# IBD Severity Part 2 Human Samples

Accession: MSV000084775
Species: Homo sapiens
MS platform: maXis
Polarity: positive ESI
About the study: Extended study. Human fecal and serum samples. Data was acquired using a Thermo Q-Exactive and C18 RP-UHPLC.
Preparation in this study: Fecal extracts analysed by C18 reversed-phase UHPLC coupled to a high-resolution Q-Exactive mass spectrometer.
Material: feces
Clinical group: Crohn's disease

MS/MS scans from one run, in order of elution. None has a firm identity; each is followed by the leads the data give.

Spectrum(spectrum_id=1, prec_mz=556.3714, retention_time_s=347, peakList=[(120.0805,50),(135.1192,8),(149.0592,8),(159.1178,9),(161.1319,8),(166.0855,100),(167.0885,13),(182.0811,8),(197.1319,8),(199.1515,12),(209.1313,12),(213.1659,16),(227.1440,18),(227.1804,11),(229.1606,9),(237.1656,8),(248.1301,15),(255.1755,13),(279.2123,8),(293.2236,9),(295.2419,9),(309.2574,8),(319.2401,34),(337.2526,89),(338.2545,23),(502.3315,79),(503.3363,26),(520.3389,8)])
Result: Likely Phe-CA, CC(CCC(=O)NC(Cc1ccccc1)C(=O)O)C1CCC2C3C(O)CC4CC(O)CCC4(C)C3CC(O)C12C (C33H49NO6, [M+H]+). This scan alone may not settle the call. (p = 0.76).
Peak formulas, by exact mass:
120.0805 C8H10N+ phenylalanine immonium
149.0592 C9H9O2+ (piece *C(Cc1ccccc1)C(=O)O)
159.1178 C12H15+
161.1319 C12H17+
166.0855 C9H12NO2+ (piece *NC(Cc1ccccc1)C(=O)O)
182.0811 C9H12NO3+
197.1319 C15H17+
209.1313 C16H17+
227.1440 C16H19O+
227.1804 C17H23+
237.1656 C11H25O5+
255.1755 C18H23O+
293.2236 C22H29+
295.2419 C22H31+
309.2574 C23H33+
319.2401 C24H31+
337.2526 C24H33O+
502.3315 C33H44NO3+
520.3389 C33H46NO4+
Chance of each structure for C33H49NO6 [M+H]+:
Phe-CA, CC(CCC(=O)NC(Cc1ccccc1)C(=O)O)C1CCC2C3C(O)CC4CC(O)CCC4(C)C3CC(O)C12C 76%
not listed 24%

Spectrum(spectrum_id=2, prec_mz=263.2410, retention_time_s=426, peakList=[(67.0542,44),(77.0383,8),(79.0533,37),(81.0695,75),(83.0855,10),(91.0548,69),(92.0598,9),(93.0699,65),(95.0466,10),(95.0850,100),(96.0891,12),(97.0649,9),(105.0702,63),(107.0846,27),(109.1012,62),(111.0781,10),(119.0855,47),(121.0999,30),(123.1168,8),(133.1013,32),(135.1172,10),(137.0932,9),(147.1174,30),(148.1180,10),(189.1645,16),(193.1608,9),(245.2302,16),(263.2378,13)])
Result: Tentative composition C18H31O+. Possibly formed in the source. (p = 0.79).
Peak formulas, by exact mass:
67.0542 C5H7+
77.0383 C6H5+
79.0533 C6H7+
81.0695 C6H9+
83.0855 C6H11+
91.0548 C7H7+
93.0699 C7H9+
95.0850 C7H11+
97.0649 C6H9O+
105.0702 C8H9+
107.0846 C8H11+
109.1012 C8H13+
111.0781 C7H11O+
119.0855 C9H11+
121.0999 C9H13+
123.1168 C9H15+
133.1013 C10H13+
135.1172 C10H15+
147.1174 C11H15+
189.1645 C14H21+
263.2378 C18H31O+ precursor

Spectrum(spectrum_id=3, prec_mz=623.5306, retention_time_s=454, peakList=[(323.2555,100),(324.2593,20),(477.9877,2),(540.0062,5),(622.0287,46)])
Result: Tentative composition C36H72NaO6+. This scan alone may not settle the call. (p = 0.82)

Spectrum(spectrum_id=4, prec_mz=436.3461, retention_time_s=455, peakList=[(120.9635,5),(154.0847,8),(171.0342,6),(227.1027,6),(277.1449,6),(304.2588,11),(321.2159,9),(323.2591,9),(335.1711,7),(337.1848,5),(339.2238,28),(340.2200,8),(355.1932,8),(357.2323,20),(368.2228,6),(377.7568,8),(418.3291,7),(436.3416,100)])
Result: Composition C24H47NNaO4+; not identified further. This ion alone may not settle the call.

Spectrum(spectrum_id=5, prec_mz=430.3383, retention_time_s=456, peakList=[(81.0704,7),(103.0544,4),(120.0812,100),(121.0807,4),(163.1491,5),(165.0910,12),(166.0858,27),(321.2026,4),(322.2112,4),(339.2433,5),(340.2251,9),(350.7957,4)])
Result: A weak lead: FA 18:1 amide of phenylalanine, C27H43NO3, [M+H]+. (p = 0.52).
Peak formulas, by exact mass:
81.0704 C6H9+
103.0544 C8H7+
120.0812 C8H10N+
163.1491 C12H19+
165.0910 C10H13O2+
166.0858 C9H12NO2+

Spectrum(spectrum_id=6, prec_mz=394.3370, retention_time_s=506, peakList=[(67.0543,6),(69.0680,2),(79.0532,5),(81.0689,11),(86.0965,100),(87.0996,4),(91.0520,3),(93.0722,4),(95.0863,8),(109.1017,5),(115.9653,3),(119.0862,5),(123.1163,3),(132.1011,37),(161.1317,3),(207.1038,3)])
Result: A weak lead: FA 18:2 amide of leucine, C24H43NO3, [M+H]+. (p = 0.62).
Peak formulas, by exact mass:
67.0543 C5H7+
79.0532 C6H7+
81.0689 C6H9+
86.0965 C5H12N+
95.0863 C7H11+
109.1017 C8H13+
119.0862 C9H11+
132.1011 C6H14NO2+

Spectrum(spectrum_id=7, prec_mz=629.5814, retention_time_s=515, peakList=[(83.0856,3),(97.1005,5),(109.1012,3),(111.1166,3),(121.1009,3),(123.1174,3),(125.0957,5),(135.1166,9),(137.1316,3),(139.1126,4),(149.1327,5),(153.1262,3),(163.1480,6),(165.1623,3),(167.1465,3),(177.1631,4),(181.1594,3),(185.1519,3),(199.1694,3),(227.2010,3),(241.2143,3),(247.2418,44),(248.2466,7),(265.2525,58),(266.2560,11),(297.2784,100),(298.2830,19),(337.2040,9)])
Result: Composition C38H77O6+; not identified further. This scan alone may not settle the call. (p = 0.90).
Peak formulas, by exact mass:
97.1005 C7H13+
125.0957 C8H13O+
135.1166 C10H15+
139.1126 C9H15O+
149.1327 C11H17+
163.1480 C12H19+
177.1631 C13H21+
247.2418 C18H31+
265.2525 C18H33O+
297.2784 C19H37O2+
Chance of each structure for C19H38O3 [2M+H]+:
Methyl 12-hydroxyoctadecanoate, CCCCCCC(O)CCCCCCCCCCC(=O)OC 14%
methyl 11-hydroxyoctadecanoate, CCCCCCCC(O)CCCCCCCCCC(=O)OC 10%
methyl 10-hydroxyoctadecanoate, CCCCCCCCC(O)CCCCCCCCC(=O)OC 9%
methyl (9R)-9-hydroxyoctadecanoate, CCCCCCCCCC(O)CCCCCCCC(=O)OC 4%
methyl 14-hydroxyoctadecanoate, CCCCC(O)CCCCCCCCCCCCC(=O)OC 3%
not listed 60%
